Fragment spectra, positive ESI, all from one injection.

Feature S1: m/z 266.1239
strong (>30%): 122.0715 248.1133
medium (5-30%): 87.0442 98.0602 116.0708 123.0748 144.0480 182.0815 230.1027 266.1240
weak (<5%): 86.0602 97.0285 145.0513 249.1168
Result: The ion is C10H20NO7+. RT 0.3 min.

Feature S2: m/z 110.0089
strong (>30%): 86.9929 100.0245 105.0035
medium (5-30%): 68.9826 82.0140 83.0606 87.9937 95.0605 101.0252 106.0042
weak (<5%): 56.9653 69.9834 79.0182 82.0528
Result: Reads as magnesium adduct ion (MgC3H4NO2+). RT 0.3 min.

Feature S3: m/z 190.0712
strong (>30%): 130.0502 [C5H8NO3+] 144.1022
medium (5-30%): 70.0656 [C4H8N+] 72.0812 [C4H10N+] 74.0604 [C3H8NO+] 84.0446 [C4H6NO+] 86.0603 [C4H8NO+] 86.0966 102.0551 [C4H8NO2+] 118.0864 [C5H12NO2+] 126.0552 [C6H8NO2+] 126.0916 144.1134 148.0607 [C5H10NO4+]
Result: [M+H]+ of C7H11NO5; best candidate, uncertain: N-acetyl-dl-glutamic acid, CC(=O)NC(CCC(=O)O)C(=O)O. RT 0.4 min.
Chance of each structure for C7H11NO5 [M+H]+: N-acetyl-dl-glutamic acid, CC(=O)NC(CCC(=O)O)C(=O)O 55%; something else 45%

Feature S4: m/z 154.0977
strong (>30%): 95.0605 [C5H7N2+ from *CCc1c[nH]cn1] 112.0871 [C5H10N3+] 154.0978 [C7H12N3O+ (precursor)]
medium (5-30%): 96.0638 136.0872 [C7H10N3+]
weak (<5%): 110.0715 113.0905 137.0904
Result: [M+H]+ of C7H11N3O, probably N-Acetylhistamine, CC(=O)NCCc1c[nH]cn1. RT 0.3 min.
Chance of each structure for C7H11N3O [M+H]+: N-Acetylhistamine, CC(=O)NCCc1c[nH]cn1 88%; something else 12%

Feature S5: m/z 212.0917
strong (>30%): 70.0656 [C4H8N+] 87.0443 [C4H7O2+] 95.0605 108.0446 [C6H6NO+] 126.0552 [C6H8NO2+] 166.0728 194.0926 195.0767 212.0919 [C10H14NO4+ (precursor)]
medium (5-30%): 84.0810 [C5H10N+] 110.0714 125.0711 149.0601 [C9H9O2+] 171.0766
Result: Ion formula probably C10H14NO4+. RT 0.3 min.

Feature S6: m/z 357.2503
strong (>30%): 357.2502 [C17H33N4O4+ (precursor)]
medium (5-30%): 70.0655 [C4H8N+] 72.0811 [C4H10N+] 84.0810 [C5H10N+] 124.0759 [C7H10NO+] 142.0865 [C7H12NO2+] 229.1550 [C11H21N2O3+]
weak (<5%): 101.1075 [C5H13N2+] 129.1024 [C6H13N2O+] 152.0708 [C8H10NO2+] 170.0814 [C8H12NO3+] 179.1181 [C10H15N2O+] 242.1501 [C11H20N3O3+] 298.1766 [C14H24N3O4+]
Result: Ion formula probably C17H33N4O4+. The call may need more than this one scan. RT 0.3 min.

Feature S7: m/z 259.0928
strong (>30%): 84.0810 [C5H10N+] 127.0504 [C5H7N2O2+] 213.1237
medium (5-30%): 70.0655 [C4H8N+] 85.0844 89.1075 104.1072 130.0501 [C5H8NO3+] 195.1131 214.1272
weak (<5%): 81.0450 [C4H5N2+] 86.0966 [C5H12N+] 170.0814 [C8H12NO3+] 215.1395
Result: C10H15N2O6+; most likely C10H14N2O6 as [M+H]+. No structure assigned. RT 0.3 min.

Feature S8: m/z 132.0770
strong (>30%): 90.0551 [C3H8NO2+] 132.0770 [C4H10N3O2+ (precursor)]
medium (5-30%): 72.0812 86.0966 114.0915
weak (<5%): 60.0562 70.0655 73.0652 74.0240 87.0555 90.0915 91.0584 114.0664 115.0504
Result: [M+H]+ of C4H9N3O2, probably Creatine, CN(CC(=O)O)C(=N)N. RT 0.3 min.
Chance of each structure for C4H9N3O2 [M+H]+: Creatine, CN(CC(=O)O)C(=N)N 87%; something else 13%

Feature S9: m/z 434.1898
strong (>30%): 72.0812 [C4H10N+] 169.0975 [C8H13N2O2+] 201.0695 434.1898 [C17H32N5O4S2+ (precursor)]
medium (5-30%): 70.0655 [C4H8N+] 112.0395 [C5H6NO2+] 112.1123 [C7H14N+] 127.0868 [C6H11N2O+] 151.0869 [C8H11N2O+] 235.0574 257.1975 [C12H25N4O2+] 306.1309 [C12H24N3O2S2+] 323.1576 [C12H27N4O2S2+] 416.1790 [C17H30N5O3S2+]
Result: C17H32N5O4S2+; most likely C17H31N5O4S2 as [M+H]+. No structure assigned. RT 0.4 min.

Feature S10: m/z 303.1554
strong (>30%): 70.0655 [C4H8N+] 98.0602 [C5H8NO+] 116.0708 [C5H10NO2+] 166.0726 303.1541 [C13H23N2O6+ (precursor)]
medium (5-30%): 71.0496 [C4H7O+] 84.0811 [C5H10N+] 99.0442 [C5H7O2+] 121.0651 [C8H9O+] 148.0607 [C5H10NO4+] 188.0920 [C8H14NO4+] 235.1082 [C12H15N2O3+] 243.1708 284.1398
Result: The ion is C13H23N2O6+. Likely class: Carboxylic acids and derivatives. A better scan would help confirm this. RT 0.3 min.

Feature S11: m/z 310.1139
strong (>30%): 118.0864 [C5H12NO2+] 121.0286 [C7H5O2+] 167.0341 [C8H7O4+] 179.0341 [C9H7O4+] 197.0447 [C9H9O5+] 274.0925 [C11H16NO7+]
medium (5-30%): 60.0449 [C2H6NO+] 112.0395 [C5H6NO2+] 130.0501 [C5H8NO3+] 151.0392 [C8H7O3+] 172.0606 [C7H10NO4+] 196.0606 [C9H10NO4+] 276.1082 292.1032 [C11H18NO8+]
Result: [M+H]+ of C11H19NO9; best candidate, uncertain: N-acetylneuraminate, CC(=O)NC1C(O)CC(O)(C(=O)O)OC1C(O)C(O)CO. RT 0.3 min.
Chance of each structure for C11H19NO9 [M+H]+: N-acetylneuraminate, CC(=O)NC1C(O)CC(O)(C(=O)O)OC1C(O)C(O)CO 66%; Aceneuramic acid, CC(=O)NC(C(O)CC(=O)C(=O)O)C(O)C(O)C(O)CO 6%; something else 28%

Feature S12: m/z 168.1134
strong (>30%): 95.0605 [C5H7N2+] 109.0762 [C6H9N2+] 168.1134 [C8H14N3O+ (precursor)]
medium (5-30%): 84.9599 110.0796 112.0871 [C5H10N3+] 119.0303 126.0221 126.1028 [C6H12N3+] 128.0195 146.0300 147.0253 150.1028 [C8H12N3+] 152.0708
Result: C8H14N3O+; most likely C8H13N3O as [M+H]+. No structure assigned. RT 0.3 min.

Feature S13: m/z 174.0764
strong (>30%): 114.0552 [C5H8NO2+] 114.0915 128.1072 156.1134
medium (5-30%): 60.0449 [C2H6NO+] 72.0812 [C4H10N+] 86.0603 [C4H8NO+] 88.0395 [C3H6NO2+] 113.1075 128.0708 [C6H10NO2+] 134.0450 [C4H8NO4+] 156.0658 [C7H10NO3+] 156.1026 174.0764 [C7H12NO4+ (precursor)]
Result: C7H12NO4+; most likely C7H11NO4 as [M+H]+. No structure assigned. RT 0.3 min.

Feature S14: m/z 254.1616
strong (>30%): 195.1130 [C10H15N2O2+] 254.1615 [C11H20N5O2+ (precursor)]
medium (5-30%): 167.1181 [C9H15N2O+] 194.1290 [C10H16N3O+] 196.1165 237.1349 [C11H17N4O2+]
weak (<5%): 70.0655 98.0602 125.0711 133.0319 149.0600 166.1342 212.1396
Result: [M+H]+ of C11H19N5O2; a weak lead is Verpacamide A, NC(N)=NCCCC1NC(=O)C2CCCN2C1=O or something close to it. Likely class: Carboxylic acids and derivatives. RT 0.4 min.
Chance of each structure for C11H19N5O2 [M+H]+: Verpacamide A, NC(N)=NCCCC1NC(=O)C2CCCN2C1=O 60%; something else 40%

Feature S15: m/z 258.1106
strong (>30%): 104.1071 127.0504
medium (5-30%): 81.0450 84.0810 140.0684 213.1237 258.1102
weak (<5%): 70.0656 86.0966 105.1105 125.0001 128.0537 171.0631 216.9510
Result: The ion is C8H21NO6P+. A better scan would help confirm this. RT 0.3 min.

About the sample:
Species: Mus musculus
Instrument: Q Exactive
Study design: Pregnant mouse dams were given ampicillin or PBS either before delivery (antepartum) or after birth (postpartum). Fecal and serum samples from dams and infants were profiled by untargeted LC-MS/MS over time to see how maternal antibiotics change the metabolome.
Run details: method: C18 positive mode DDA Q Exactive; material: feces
Title: Maternal Infant Mouse Antibiotics
Tags: antibiotics, milk
